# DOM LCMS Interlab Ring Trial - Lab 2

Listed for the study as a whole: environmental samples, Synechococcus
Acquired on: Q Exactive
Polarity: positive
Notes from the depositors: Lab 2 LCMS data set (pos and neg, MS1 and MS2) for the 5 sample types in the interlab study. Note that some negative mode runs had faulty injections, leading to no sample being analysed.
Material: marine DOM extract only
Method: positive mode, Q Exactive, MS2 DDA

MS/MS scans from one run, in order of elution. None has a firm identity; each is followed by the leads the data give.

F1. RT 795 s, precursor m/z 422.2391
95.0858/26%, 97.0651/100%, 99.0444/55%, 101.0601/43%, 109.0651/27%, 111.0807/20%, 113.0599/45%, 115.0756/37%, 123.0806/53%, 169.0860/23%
C19H36NO9+; most likely C19H32O9 as [M+NH4]+. No structure assigned. Confidence 0.82.
Peak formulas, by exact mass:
95.0858: C7H11+
97.0651: C6H9O+
99.0444: C5H7O2+
101.0601: C5H9O2+
109.0651: C7H9O+
111.0807: C7H11O+
113.0599: C6H9O2+
115.0756: C6H11O2+
169.0860: C9H13O3+

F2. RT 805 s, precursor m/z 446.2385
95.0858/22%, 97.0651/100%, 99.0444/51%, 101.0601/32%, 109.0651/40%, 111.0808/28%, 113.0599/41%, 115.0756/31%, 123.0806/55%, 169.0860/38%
C21H36NO9+; most likely C21H32O9 as [M+NH4]+. No structure assigned. Confidence 0.89.
Peak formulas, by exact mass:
95.0858: C7H11+
97.0651: C6H9O+
99.0444: C5H7O2+
101.0601: C5H9O2+
109.0651: C7H9O+
111.0808: C7H11O+
113.0599: C6H9O2+
115.0756: C6H11O2+
169.0860: C9H13O3+

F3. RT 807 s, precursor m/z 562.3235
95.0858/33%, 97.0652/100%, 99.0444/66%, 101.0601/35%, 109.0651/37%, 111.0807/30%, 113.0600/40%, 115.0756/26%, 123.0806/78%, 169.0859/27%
Best ion formula, uncertain: C27H48NO11+. This ion alone may not settle the call. Confidence 0.69.
Peak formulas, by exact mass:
95.0858: C7H11+
97.0652: C6H9O+
99.0444: C5H7O2+
101.0601: C5H9O2+
109.0651: C7H9O+
111.0807: C7H11O+
113.0600: C6H9O2+
115.0756: C6H11O2+
169.0859: C9H13O3+

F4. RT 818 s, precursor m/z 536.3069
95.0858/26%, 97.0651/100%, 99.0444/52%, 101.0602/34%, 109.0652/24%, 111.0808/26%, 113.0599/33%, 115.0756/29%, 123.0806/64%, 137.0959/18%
Ranked ion formulas (unconfirmed): C25H46NO11+ (score 0.87, explains 100%); C29H46NO6S+ (score 0.11, explains 100%). The first would be C25H42O11 as [M+NH4]+. Under C25H46NO11+: peaks explained: 115.0756 C6H11O2+, 113.0599 C6H9O2+, 111.0808 C7H11O+, 109.0652 C7H9O+, 101.0602 C5H9O2+, 99.0444 C5H7O2+, 97.0651 C6H9O+, 95.0858 C7H11+.

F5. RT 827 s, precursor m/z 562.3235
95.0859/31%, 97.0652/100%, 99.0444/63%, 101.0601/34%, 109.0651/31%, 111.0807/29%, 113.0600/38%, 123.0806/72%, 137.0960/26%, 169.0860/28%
Best ion formula, uncertain: C27H48NO11+. This ion alone may not settle the call. Confidence 0.59.
Peak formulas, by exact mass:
95.0859: C7H11+
97.0652: C6H9O+
99.0444: C5H7O2+
101.0601: C5H9O2+
109.0651: C7H9O+
111.0807: C7H11O+
113.0600: C6H9O2+
169.0860: C9H13O3+

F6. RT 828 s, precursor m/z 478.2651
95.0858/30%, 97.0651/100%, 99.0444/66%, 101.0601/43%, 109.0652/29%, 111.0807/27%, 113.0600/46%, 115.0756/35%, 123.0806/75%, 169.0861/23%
Ranked ion formulas (unconfirmed): C22H40NO10+ (score 0.89, explains 100%). The first would be C22H36O10 as [M+NH4]+. Under C22H40NO10+: main product ions: 169.0861 C9H13O3+, 115.0756 C6H11O2+, 113.0600 C6H9O2+, 111.0807 C7H11O+, 109.0652 C7H9O+, 101.0601 C5H9O2+, 99.0444 C5H7O2+, 97.0651 C6H9O+, 95.0858 C7H11+.

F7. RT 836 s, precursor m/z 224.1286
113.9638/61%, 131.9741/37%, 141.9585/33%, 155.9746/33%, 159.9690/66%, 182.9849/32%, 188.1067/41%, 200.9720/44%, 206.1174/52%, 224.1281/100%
Best ion formula, uncertain: C12H18NO3+. Much of the strong signal is not assigned to this ion.

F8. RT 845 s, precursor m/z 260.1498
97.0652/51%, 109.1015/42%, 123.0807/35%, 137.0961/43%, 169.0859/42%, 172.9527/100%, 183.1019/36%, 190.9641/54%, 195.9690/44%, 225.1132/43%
Best ion formula, uncertain: C12H22NO5+. Confidence 0.76.
Peak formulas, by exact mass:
97.0652: C6H9O+
109.1015: C8H13+
169.0859: C9H13O3+
183.1019: C10H15O3+
225.1132: C12H17O4+

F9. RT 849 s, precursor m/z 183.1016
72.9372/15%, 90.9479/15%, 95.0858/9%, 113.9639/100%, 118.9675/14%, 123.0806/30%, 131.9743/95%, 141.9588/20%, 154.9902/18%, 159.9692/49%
Best ion formula, uncertain: C10H15O3+. This spectrum alone may not be enough to confirm it. Much of the strong signal is not assigned to this ion.

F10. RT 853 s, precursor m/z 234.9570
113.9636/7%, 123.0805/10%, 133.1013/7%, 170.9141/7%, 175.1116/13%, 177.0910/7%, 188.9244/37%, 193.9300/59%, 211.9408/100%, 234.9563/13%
Unknown.

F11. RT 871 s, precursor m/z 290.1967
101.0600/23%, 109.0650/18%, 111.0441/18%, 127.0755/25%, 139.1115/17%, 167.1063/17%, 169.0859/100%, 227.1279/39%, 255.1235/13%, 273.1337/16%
Best ion formula, uncertain: C14H28NO5+. Confidence 0.55.
Peak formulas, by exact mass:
101.0600: C5H9O2+
109.0650: C7H9O+
111.0441: C6H7O2+
127.0755: C7H11O2+
139.1115: C9H15O+
227.1279: C12H19O4+

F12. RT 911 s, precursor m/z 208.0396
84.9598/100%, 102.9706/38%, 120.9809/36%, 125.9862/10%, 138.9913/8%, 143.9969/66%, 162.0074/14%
Reads as calcium adduct ion (CaC7H10N3O2+). Confidence 0.80.

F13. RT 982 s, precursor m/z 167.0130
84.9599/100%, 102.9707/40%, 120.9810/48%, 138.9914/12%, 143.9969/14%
Likely inorganic or metal-containing ion. Confidence 0.80.

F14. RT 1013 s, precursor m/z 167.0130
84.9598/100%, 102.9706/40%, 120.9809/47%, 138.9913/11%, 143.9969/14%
Likely inorganic or metal-containing ion. Confidence 0.80.
